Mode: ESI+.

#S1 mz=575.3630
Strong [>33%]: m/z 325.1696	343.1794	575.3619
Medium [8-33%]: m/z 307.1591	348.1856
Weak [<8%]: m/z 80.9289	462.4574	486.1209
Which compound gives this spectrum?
Ranked ion formulas (unconfirmed): C39H47N2O2+, score 0.09. RT = 554 s

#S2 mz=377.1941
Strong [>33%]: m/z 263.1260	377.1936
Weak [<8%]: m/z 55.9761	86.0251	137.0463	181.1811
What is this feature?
Tentative composition C19H30NaO6+. (p = 0.52). RT = 556 s.
Peak assignments: 263.1260 C13H20NaO4+ (C6H10O2 lost); 377.1936 C19H30NaO6+ precursor

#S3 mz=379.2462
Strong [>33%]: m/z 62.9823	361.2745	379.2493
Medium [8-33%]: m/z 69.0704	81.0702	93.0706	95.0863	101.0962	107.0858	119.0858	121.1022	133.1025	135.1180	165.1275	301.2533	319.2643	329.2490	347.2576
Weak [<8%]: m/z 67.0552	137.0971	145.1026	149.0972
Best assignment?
Tentative composition C22H35O5+. RT = 558 s

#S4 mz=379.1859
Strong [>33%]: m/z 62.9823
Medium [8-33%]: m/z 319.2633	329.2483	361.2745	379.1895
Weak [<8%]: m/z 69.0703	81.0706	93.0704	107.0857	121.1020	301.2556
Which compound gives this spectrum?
Small ions: 107.0857 C8H11+, 69.0703 C5H9+. RT = 559 s

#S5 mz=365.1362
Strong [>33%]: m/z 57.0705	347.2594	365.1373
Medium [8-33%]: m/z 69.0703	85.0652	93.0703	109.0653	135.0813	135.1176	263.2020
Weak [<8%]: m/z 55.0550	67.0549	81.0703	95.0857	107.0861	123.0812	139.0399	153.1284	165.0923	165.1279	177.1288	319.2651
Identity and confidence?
Small ions: 165.0923 C10H13O2+, 153.1284 C10H17O+, 139.0399 C7H7O3+, 135.1176 C10H15+, 135.0813 C9H11O+, 123.0812 C8H11O+, 109.0653 C7H9O+, 107.0861 C8H11+, 95.0857 C7H11+, 93.0703 C7H9+, 85.0652 C5H9O+, 81.0703 C6H9+, 69.0703 C5H9+, 67.0549 C5H7+, 57.0705 C4H9+, 55.0550 C4H7+. RT = 565 s

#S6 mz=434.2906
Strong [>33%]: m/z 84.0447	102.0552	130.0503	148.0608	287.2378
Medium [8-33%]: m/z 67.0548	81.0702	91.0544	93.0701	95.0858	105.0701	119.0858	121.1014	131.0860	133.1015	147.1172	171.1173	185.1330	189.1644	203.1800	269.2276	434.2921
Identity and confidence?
Likely the lipid FA 20:4 amide of glutamic acid (C25H39NO5, [M+H]+). (p = 0.79). RT = 575 s.
Peak assignments: 67.0548 C5H7+; 81.0702 C6H9+; 84.0447 C4H6NO+; 91.0544 C7H7+; 93.0701 C7H9+; 95.0858 C7H11+; 102.0552 C4H8NO2+; 105.0701 C8H9+; 119.0858 C9H11+; 121.1014 C9H13+; 130.0503 C5H8NO3+; 131.0860 C10H11+; 133.1015 C10H13+; 147.1172 C11H15+; 148.0608 C5H10NO4+; 171.1173 C13H15+; 185.1330 C14H17+; 189.1644 C14H21+; 203.1800 C15H23+; 269.2276 C20H29+ (C5H11NO5 lost); 287.2378 C20H31O+ (C5H9NO4 lost); 434.2921 C25H40NO5+ precursor

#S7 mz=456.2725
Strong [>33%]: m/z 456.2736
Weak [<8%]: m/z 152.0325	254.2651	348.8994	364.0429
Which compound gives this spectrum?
Ion formula C25H39NNaO5+; adduct and structure open. This ion alone may not settle the call. RT = 575 s

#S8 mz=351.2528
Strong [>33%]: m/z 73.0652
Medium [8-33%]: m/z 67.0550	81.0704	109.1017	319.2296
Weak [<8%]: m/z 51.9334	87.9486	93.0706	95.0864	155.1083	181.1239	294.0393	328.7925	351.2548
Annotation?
Tentative composition C21H35O4+. (p = 0.89). RT = 577 s.
Peak assignments: 67.0550 C5H7+; 73.0652 C4H9O+; 81.0704 C6H9+; 93.0706 C7H9+; 95.0864 C7H11+; 109.1017 C8H13+; 351.2548 C21H35O4+ precursor

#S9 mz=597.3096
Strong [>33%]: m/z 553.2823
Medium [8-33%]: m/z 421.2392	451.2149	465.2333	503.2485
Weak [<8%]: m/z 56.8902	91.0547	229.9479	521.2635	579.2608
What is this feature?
Ranked ion formulas (unconfirmed): C25H50NaO14+, score 0.18. RT = 586 s

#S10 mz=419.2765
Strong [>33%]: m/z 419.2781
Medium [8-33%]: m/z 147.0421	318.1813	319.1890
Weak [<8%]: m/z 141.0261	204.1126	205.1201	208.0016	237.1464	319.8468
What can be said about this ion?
Likely formula C23H40O5 ([M+Na]+, ion C23H40NaO5+). (p = 0.86). RT = 586 s.
Peak assignments: 147.0421 C7H8NaO2+; 205.1201 C11H18NaO2+; 237.1464 C12H22NaO3+ (C11H18O2 lost); 318.1813 C17H27NaO4+•; 319.1890 C17H28NaO4+ (C6H12O lost); 419.2781 C23H40NaO5+ precursor

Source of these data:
Organism: Cyanobacteria
MS platform: Q Exactive
Method: Q Exactive positive, data-dependent top 4
Study: Cyanobacteria 2286 metabolomics on Q Exactive
MassIVE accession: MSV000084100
